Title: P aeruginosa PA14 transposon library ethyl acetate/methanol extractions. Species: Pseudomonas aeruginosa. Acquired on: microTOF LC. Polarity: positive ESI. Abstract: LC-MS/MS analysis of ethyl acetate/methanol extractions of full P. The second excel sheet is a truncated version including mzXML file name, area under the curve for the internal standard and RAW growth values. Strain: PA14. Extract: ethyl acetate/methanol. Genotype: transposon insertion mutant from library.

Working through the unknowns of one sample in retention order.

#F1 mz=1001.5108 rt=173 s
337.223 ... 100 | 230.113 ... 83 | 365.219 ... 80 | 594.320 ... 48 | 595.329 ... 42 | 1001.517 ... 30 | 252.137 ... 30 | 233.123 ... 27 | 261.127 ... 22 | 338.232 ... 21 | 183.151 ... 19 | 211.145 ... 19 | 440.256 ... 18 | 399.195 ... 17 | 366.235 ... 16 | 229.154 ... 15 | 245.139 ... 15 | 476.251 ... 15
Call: [M+H]+ of C50H68N10O12; a weak lead is CCC(C)C(NC(=O)C1CCCN1C(=O)CNC(=O)C1CCCN1C(=O)C(Cc1ccccc1)NC(=O)C1CCCN1C(=O)C(N)Cc1ccc(O)cc1)C(=O)N1CCCC1C(=O)NC(CC(N)=O)C(=O)O or something close to it. Estimated probability 0.51.
Possible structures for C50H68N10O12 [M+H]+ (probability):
  CCC(C)C(NC(=O)C1CCCN1C(=O)CNC(=O)C1CCCN1C(=O)C(Cc1ccccc1)NC(=O)C1CCCN1C(=O)C(N)Cc1ccc(O)cc1)C(=O)N1CCCC1C(=O)NC(CC(N)=O)C(=O)O (0.30)
  other (0.70)
Peak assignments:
  1001.517 precursor
  211.145 C11H19N2O2+
  183.151 C10H19N2O+

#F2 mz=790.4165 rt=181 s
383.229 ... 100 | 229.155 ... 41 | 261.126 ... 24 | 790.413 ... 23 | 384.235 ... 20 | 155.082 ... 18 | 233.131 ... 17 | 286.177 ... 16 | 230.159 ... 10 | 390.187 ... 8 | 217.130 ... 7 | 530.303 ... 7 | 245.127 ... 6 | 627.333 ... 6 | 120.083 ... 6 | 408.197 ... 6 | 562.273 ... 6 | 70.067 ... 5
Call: [M+H]+ of C41H55N7O9; a weak lead is CCC(C)C(NC(=O)C1CCCN1C(=O)CNC(=O)C1CCCN1C(=O)C(Cc1ccccc1)NC(=O)C1CCCN1C(=O)C(N)Cc1ccc(O)cc1)C(=O)O or something close to it. A better scan would help confirm this. Estimated probability 0.57.
Possible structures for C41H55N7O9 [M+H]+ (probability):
  CCC(C)C(NC(=O)C1CCCN1C(=O)CNC(=O)C1CCCN1C(=O)C(Cc1ccccc1)NC(=O)C1CCCN1C(=O)C(N)Cc1ccc(O)cc1)C(=O)O (0.57)
  CC(C)CC(NC(=O)C1CCCN1C(=O)CNC(=O)C1CCCN1C(=O)C(Cc1ccccc1)NC(=O)C1CCCN1C(=O)C(N)Cc1ccc(O)cc1)C(=O)O (in silico) (0.03)
  other (0.40)
Peak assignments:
  790.413 precursor
  245.127 C14H17N2O2+
  233.131 C18H17+
  229.155 C11H21N2O3+
  217.130 C8H17N4O3+
  155.082 C7H11N2O2+
  70.067 C4H8N+

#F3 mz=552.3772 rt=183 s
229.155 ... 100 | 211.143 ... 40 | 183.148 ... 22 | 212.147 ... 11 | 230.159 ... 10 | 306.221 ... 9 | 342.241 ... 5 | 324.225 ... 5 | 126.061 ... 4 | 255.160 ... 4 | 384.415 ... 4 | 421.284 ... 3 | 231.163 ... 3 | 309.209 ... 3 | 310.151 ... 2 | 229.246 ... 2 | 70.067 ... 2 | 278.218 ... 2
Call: C28H50N5O6+; most likely C28H49N5O6 as [M+H]+. No structure assigned. Estimated probability 0.78.
Possible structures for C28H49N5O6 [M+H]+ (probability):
  CC(C)CC(N)C(=O)N1CCCC1C(=O)NC(CC(C)C)C(=O)N1CCCC1C(=O)NC(CC(C)C)C(=O)O (0.15)
  CCC(C)C(N)C(=O)N1CCCC1C(=O)NC(C(=O)N1CCCC1C(=O)NC(C(=O)O)C(C)CC)C(C)CC (in silico) (0.03)
  other (0.82)
Peak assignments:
  229.155 C11H21N2O3+
  211.143 C11H19N2O2+
  183.148 C10H19N2O+

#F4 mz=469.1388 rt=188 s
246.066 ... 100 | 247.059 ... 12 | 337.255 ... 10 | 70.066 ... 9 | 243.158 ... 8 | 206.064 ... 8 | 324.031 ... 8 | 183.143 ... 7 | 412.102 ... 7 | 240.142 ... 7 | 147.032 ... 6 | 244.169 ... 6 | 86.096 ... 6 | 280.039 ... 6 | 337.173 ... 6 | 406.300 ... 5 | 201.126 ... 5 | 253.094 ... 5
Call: [2M+Na]+ of C13H9N3O, probably phenazine-1-carboxamide, NC(=O)c1cccc2nc3ccccc3nc12. Another ion of the same compound would help confirm this. Estimated probability 0.88.
Peak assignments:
  412.102 C25H15N3NaO2+ (CH3N3 lost)
  70.066 C4H8N+

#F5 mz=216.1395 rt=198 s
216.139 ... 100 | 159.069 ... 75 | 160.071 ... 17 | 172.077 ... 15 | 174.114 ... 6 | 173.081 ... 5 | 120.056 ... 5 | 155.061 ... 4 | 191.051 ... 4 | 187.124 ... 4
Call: Tentatively Pseudane V, CCCCCc1cc(=O)c2ccccc2[nH]1 (C14H17NO, [M+H]+). Likely class: Quinolines and derivatives. Estimated probability 0.54.
Possible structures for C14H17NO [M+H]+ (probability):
  Pseudane V, CCCCCc1cc(=O)c2ccccc2[nH]1 (0.54)
  2-isopentylquinoline-4-one, CC(C)CCc1cc(=O)c2ccccc2[nH]1 (0.10)
  other (0.36)
Peak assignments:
  216.139 precursor
  172.077 C11H10NO+ (C3H8 lost)

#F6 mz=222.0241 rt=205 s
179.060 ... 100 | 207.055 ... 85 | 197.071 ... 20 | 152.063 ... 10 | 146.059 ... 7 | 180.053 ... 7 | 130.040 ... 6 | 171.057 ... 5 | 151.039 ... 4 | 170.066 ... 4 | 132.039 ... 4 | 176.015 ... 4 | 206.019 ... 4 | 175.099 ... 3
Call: Likely calcium adduct ion: CaC9H12NOS+. Estimated probability 0.74.

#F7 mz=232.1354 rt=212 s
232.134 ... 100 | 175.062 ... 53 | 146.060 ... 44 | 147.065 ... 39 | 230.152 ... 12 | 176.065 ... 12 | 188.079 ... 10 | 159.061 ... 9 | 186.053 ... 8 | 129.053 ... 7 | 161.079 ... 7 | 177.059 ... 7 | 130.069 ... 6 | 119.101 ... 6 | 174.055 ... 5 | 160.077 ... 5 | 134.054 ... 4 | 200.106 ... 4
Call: Ion formula C14H18NO2+; adduct and structure open. A better scan would help confirm this.

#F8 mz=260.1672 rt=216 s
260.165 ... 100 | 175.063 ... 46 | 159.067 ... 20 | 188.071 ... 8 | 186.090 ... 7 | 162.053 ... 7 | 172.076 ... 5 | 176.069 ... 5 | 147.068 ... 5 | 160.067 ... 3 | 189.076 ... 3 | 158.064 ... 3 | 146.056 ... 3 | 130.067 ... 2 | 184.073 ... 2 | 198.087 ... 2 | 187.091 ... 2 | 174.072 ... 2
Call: Likely calcium adduct ion: CaC15H26N+. Estimated probability 0.82.

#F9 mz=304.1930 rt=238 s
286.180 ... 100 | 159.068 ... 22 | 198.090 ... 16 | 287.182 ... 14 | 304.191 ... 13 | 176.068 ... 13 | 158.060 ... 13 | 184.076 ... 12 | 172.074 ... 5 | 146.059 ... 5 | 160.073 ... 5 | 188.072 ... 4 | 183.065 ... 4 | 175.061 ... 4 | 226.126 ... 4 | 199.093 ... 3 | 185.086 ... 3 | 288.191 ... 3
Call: Ion formula probably C18H26NO3+. Estimated probability 0.61.
Peak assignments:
  304.191 precursor
  286.180 C18H24NO2+ (H2O lost)
  172.074 C11H10NO+ (C7H16O2 lost)
  158.060 C10H8NO+ (C8H18O2 lost)
  146.059 C9H8NO+ (C9H18O2 lost)

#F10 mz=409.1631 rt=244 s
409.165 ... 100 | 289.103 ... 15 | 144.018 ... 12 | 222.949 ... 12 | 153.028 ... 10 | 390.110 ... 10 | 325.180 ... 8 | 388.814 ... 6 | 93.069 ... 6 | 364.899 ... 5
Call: Ion formula C22H26NaO6+; adduct and structure open. Another ion of the same compound would help confirm this.

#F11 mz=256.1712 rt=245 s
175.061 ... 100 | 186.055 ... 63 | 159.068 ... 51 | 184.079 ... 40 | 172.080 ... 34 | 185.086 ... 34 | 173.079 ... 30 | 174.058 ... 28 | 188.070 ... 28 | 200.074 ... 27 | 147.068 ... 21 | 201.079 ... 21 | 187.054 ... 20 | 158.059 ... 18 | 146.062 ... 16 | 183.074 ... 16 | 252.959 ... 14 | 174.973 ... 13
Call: Ion formula probably C17H22NO+. A better scan would help confirm this. Much of the strong signal is not assigned to this ion.

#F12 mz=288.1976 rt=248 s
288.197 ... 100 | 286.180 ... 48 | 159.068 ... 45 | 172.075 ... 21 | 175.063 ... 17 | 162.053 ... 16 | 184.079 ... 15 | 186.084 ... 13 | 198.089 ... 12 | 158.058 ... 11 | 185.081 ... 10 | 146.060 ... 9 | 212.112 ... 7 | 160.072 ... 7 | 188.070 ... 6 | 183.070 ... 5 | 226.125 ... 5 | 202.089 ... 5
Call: Ion formula C18H26NO2+; adduct and structure open.

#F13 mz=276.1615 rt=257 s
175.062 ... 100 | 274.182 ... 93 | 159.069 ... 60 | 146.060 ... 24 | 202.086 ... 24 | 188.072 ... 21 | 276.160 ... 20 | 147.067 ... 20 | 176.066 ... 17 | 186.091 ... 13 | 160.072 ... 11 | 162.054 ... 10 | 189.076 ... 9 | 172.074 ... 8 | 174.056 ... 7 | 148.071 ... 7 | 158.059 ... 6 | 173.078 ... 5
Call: Ion formula probably C16H22NO3+. A better scan would help confirm this. Estimated probability 0.59.
Possible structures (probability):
  2-heptyl-1,3-dihydroxyquinolin-4-one, CCCCCCCc1c(O)c(=O)c2ccccc2n1O as [M+H]+ (0.08)
  1-hydroxy-2-(7-hydroxyheptyl)quinolin-1-ium-4-ol, OCCCCCCCc1cc(O)c2ccccc2[n+]1O as [M+H]+ (0.06)
  3-hydroxy-2-(7-hydroxyheptyl)-1H-quinolin-4-one, OCCCCCCCc1nc2ccccc2c(O)c1O as [M+H]+ (in silico) (0.06)
  other (0.80)
Peak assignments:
  276.160 precursor
  202.086 C12H12NO2+ (C4H10O lost)
  188.072 C11H10NO2+ (C5H12O lost)
  186.091 C12H12NO+ (C4H10O2 lost)
  174.056 C10H8NO2+ (C6H14O lost)
  172.074 C11H10NO+ (C5H12O2 lost)
  162.054 C9H8NO2+ (C7H14O lost)
  158.059 C10H8NO+ (C6H14O2 lost)
  146.060 C9H8NO+ (C7H14O2 lost)

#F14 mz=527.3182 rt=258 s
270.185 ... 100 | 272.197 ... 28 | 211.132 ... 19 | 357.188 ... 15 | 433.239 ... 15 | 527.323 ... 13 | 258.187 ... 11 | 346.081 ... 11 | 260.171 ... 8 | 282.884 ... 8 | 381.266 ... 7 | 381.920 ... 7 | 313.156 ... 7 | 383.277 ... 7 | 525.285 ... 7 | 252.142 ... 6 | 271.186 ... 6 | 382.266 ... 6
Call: [M+Na]+ of C26H48O9; a weak lead is Rha-C10-C10, CCCCCCCC(CC(=O)O)OC(=O)CC(CCCCCCC)OC1OC(C)C(O)C(O)C1O or something close to it. A better scan would help confirm this. Estimated probability 0.54.
Possible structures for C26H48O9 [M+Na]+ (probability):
  Rha-C10-C10, CCCCCCCC(CC(=O)O)OC(=O)CC(CCCCCCC)OC1OC(C)C(O)C(O)C1O (0.54)
  other (0.46)
Peak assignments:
  527.323 precursor
  381.266 C22H37O5+ (C4H11NaO4 lost)

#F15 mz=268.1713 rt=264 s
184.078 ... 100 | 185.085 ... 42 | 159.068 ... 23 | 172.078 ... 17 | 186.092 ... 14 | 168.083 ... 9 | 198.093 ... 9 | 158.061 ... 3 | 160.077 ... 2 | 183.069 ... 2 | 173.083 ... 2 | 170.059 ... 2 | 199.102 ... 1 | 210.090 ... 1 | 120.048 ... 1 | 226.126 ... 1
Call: C18H22NO+; most likely C18H21NO as [M+H]+. No structure assigned. Estimated probability 0.75.
Possible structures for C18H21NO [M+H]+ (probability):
  2-nona-3,6-dienyl-1H-quinolin-4-one, CCC=CCC=CCCc1cc(=O)c2ccccc2[nH]1 (0.12)
  CCCC(C)=C1CC1c1[nH]c2ccccc2c(=O)c1C (0.08)
  CCCCC=C1CC1c1[nH]c2ccccc2c(=O)c1C (0.06)
  other (0.74)
Peak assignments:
  198.093 C13H12NO+ (C5H10 lost)
  186.092 C12H12NO+ (C6H10 lost)
  184.078 C12H10NO+ (C6H12 lost)
  172.078 C11H10NO+ (C7H12 lost)
  168.083 C12H10N+ (C6H12O lost)
